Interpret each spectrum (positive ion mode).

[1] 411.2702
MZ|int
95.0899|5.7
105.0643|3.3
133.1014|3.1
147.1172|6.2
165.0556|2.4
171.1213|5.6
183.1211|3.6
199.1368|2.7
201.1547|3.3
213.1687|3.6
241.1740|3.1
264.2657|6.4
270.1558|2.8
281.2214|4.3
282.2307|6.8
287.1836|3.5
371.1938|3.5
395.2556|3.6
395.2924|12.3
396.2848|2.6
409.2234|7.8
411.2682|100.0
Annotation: Neutral losses: C5H7NO3 to 282.2307. Small ions: 147.1172 C11H15+, 133.1014 C10H13+, 105.0643 C3H9N2O2+. No confident formula. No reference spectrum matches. Eluted at 5.7 min.

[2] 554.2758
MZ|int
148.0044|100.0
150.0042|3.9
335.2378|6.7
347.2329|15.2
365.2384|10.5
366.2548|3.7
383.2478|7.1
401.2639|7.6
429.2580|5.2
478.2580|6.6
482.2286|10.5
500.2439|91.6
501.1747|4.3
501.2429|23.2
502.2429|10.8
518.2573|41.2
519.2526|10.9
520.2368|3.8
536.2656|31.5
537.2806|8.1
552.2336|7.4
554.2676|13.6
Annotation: [M+Na]+ of C26H45NO8S; a weak lead is CC(CC(O)C(=O)NCCS(=O)(=O)O)C1CCC2C3C(O)CC4CC(O)CCC4(C)C3CC(O)C12C or something close to it. Class: Steroids and steroid derivatives. Eluted at 4.0 min.
Assigned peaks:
148.0044 C2H7NNaO3S+
383.2478 C18H39O6S+ (C8H6NNaO2 lost)
401.2639 C23H38NaO4+ (C3H7NO4S lost)
429.2580 C24H38NaO5+ (C2H7NO3S lost)
536.2656 C26H43NNaO7S+ (H2O lost)
Structure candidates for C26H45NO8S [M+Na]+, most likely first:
CC(CC(O)C(=O)NCCS(=O)(=O)O)C1CCC2C3C(O)CC4CC(O)CCC4(C)C3CC(O)C12C 0.39
CC(CC(O)C(=O)NCCS(=O)(=O)O)C1CC(O)C2C3C(O)CC4CC(O)CCC4(C)C3CCC12C 0.05
something else 0.56

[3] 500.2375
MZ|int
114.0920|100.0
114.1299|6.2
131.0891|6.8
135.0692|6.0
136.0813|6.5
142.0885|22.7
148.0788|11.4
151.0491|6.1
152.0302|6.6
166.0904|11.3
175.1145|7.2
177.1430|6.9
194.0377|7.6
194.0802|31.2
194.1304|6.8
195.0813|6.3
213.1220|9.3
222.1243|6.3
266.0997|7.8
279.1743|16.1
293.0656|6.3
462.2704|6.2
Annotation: Tentative composition C26H39NNaO5S+. This ion alone may not settle the call. Eluted at 3.3 min.
Assigned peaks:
114.0920 C6H12NO+
131.0891 C7H15S+
148.0788 C6H14NOS+
152.0302 C5H7NNaO3+
166.0904 C6H16NO2S+
175.1145 C9H19OS+
222.1243 C14H17NNa+

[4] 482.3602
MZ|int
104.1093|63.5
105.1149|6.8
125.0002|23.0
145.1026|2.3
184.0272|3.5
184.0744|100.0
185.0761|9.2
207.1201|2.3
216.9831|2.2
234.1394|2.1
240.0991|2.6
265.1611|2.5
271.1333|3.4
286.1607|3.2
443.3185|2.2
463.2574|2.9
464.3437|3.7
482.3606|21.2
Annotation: Ion formula C24H53NO6P+; adduct and structure open. A better scan would help confirm this. Eluted at 6.0 min.

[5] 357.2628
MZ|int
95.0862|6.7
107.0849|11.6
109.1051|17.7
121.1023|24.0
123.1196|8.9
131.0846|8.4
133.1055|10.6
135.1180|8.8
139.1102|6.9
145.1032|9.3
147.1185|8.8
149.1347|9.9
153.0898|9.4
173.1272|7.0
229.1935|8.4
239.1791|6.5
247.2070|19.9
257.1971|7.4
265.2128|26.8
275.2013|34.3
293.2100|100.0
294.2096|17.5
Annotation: Ion C20H37O5+, likely [M+H]+ of C20H36O5; structure open. Eluted at 6.1 min.
Assigned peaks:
95.0862 C7H11+
107.0849 C8H11+
121.1023 C9H13+
131.0846 C10H11+
135.1180 C10H15+
139.1102 C9H15O+
153.0898 C9H13O2+
229.1935 C17H25+ (C3H12O5 lost)
239.1791 C18H23+ (C2H14O5 lost)
247.2070 C17H27O+ (C3H10O4 lost)
275.2013 C18H27O2+ (C2H10O3 lost)
293.2100 C18H29O3+ (C2H8O2 lost)
Structure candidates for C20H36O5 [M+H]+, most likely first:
dimethyl 9-oxooctadecanedioate, COC(=O)CCCCCCCCC(=O)CCCCCCCC(=O)OC 0.09
CCOC(=O)CCCCCCCC(=O)CCCCCCCCC(=O)O (in silico) 0.06
something else 0.85

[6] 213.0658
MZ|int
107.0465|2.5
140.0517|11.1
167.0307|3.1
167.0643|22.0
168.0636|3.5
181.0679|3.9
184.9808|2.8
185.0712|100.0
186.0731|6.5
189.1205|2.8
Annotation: Ion C12H9N2O2+, likely [M+H]+ of C12H8N2O2; structure open. A better scan would help confirm this. Eluted at 2.5 min.
Assigned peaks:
185.0712 C11H9N2O+ (CO lost)
Structure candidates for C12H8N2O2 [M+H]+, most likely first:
9H-beta-carboline-3-carboxylic acid, O=C(O)c1cc2c3ccccc3nc-2c[nH]1 0.11
9H-pyrido[3,4-b]indole-3-carboxylic acid, O=C(O)c1cc2c(cn1)[nH]c1ccccc12 0.04
something else 0.85

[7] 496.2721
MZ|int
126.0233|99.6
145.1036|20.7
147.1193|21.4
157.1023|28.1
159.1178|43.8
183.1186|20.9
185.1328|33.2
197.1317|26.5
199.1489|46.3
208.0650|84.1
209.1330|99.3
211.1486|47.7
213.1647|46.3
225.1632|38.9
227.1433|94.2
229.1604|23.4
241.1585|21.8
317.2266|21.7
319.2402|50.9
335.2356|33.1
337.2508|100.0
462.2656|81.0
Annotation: Ion C26H42NO6S+, likely [M+H-H2O]+ of C26H43NO7S; structure open. Class: Steroids and steroid derivatives. Eluted at 4.2 min.
Assigned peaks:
126.0233 C2H8NO3S+
145.1036 C8H17S+
147.1193 C8H19S+
157.1023 C12H13+
159.1178 C12H15+
183.1186 C11H19S+
185.1328 C14H17+
197.1317 C15H17+
199.1489 C15H19+
208.0650 C7H14NO4S+
209.1330 C16H17+
211.1486 C16H19+
213.1647 C16H21+
225.1632 C17H21+
227.1433 C16H19O+
241.1585 C17H21O+
319.2402 C24H31+ (C2H11NO6S lost)
335.2356 C24H31O+ (C2H11NO5S lost)
337.2508 C24H33O+ (C2H9NO5S lost)
Structure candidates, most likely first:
CC(CCC(=O)NCCS(=O)(=O)O)C1CCC2C3=CCC4CC(O)CCC4(C)C3=CC(O)C21C as [M+H]+ (in silico) 0.10
CC(CCC(=O)NCCS(=O)(=O)O)C1CCC2C3C(O)CC4CC(=O)CCC4(C)C3CC(O)C12C as [M+H-H2O]+ 0.09
something else 0.81

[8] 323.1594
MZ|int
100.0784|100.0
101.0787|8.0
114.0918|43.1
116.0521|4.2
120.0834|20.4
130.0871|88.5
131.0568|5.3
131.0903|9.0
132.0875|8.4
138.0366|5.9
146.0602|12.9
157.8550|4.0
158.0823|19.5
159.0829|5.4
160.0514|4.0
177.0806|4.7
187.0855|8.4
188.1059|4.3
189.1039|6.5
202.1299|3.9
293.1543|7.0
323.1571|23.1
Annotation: Tentative composition C16H23N2O5+. This ion alone may not settle the call. Eluted at 2.8 min.
Assigned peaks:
114.0918 C6H12NO+
130.0871 C6H12NO2+ (C10H11NO3 lost)
146.0602 C9H8NO+ (C7H15NO4 lost)
158.0823 C7H12NO3+ (C9H11NO2 lost)
187.0855 C11H11N2O+ (C5H12O4 lost)
188.1059 C12H14NO+ (C4H9NO4 lost)
323.1571 C16H23N2O5+ precursor

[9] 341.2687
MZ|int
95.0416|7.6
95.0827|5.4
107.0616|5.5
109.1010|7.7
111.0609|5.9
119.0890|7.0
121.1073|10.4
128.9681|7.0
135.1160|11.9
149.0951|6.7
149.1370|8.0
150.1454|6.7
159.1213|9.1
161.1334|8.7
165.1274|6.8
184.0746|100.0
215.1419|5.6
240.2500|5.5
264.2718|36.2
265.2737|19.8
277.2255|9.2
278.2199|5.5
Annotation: Small ions: 109.1010 C8H13+. No confident formula. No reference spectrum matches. Eluted at 7.0 min.

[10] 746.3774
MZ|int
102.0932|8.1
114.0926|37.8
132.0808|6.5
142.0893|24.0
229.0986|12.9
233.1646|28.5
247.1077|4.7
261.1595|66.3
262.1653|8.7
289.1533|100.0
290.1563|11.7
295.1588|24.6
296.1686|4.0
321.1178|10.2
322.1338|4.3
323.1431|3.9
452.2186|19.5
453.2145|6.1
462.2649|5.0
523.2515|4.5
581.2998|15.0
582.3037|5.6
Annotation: Small ions: 132.0808 C9H10N+, 114.0926 C6H12NO+. No confident formula. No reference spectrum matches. Eluted at 4.2 min.

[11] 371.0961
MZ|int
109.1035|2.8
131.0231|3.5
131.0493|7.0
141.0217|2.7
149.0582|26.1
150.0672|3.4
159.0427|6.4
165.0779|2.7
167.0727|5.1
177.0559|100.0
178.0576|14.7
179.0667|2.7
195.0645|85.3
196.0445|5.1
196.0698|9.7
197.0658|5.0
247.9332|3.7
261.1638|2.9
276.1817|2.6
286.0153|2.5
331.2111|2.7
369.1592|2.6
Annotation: Tentative composition C16H19O10+. Eluted at 2.7 min.
Assigned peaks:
131.0493 C9H7O+
149.0582 C9H9O2+
159.0427 C10H7O2+
177.0559 C10H9O3+ (C6H10O7 lost)
195.0645 C10H11O4+ (C6H8O6 lost)
197.0658 C6H13O7+ (C10H6O3 lost)

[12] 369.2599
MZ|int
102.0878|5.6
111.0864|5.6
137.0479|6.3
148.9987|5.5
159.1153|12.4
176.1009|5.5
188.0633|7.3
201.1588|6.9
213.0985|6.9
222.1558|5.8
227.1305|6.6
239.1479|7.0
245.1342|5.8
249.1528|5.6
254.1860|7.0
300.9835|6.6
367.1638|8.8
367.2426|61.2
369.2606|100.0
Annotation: Tentative composition C21H37O5+. This ion alone may not settle the call. Eluted at 4.9 min.

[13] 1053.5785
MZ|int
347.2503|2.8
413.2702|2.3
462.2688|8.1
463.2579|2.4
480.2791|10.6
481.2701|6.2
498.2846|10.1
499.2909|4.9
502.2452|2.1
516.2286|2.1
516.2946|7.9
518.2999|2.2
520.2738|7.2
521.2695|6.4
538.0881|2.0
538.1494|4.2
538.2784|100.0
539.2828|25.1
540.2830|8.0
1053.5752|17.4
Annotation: Ion formula C52H90N2NaO14S2+; adduct and structure open. Much of the strong signal is not assigned to this ion. Eluted at 4.3 min.

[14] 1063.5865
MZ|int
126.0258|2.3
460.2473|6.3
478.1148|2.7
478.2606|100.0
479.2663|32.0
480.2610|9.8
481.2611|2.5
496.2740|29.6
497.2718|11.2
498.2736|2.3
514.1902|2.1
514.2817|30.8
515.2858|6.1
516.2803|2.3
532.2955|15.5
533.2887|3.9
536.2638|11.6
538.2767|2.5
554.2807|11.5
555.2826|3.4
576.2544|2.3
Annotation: Ion C52H91N2O16S2+, likely [2M+H]+ of C26H45NO8S; structure open. This ion alone may not settle the call. Eluted at 4.0 min.

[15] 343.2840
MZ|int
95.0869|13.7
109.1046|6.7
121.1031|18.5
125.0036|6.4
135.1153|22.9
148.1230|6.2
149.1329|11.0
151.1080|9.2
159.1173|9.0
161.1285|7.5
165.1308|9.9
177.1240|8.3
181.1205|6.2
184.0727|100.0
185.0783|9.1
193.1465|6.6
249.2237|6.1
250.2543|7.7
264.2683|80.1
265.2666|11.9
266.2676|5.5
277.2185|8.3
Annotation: Small ions: 95.0869 C7H11+. Formula candidates: C21H35N4+ (56% of fragment height). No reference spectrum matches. Eluted at 7.0 min.

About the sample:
Source given for the study: animalia
Instrument: maXis
Preparation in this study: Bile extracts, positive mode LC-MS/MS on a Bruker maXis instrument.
Method: positive mode LC-MS/MS, maXis
Material: bile
Title: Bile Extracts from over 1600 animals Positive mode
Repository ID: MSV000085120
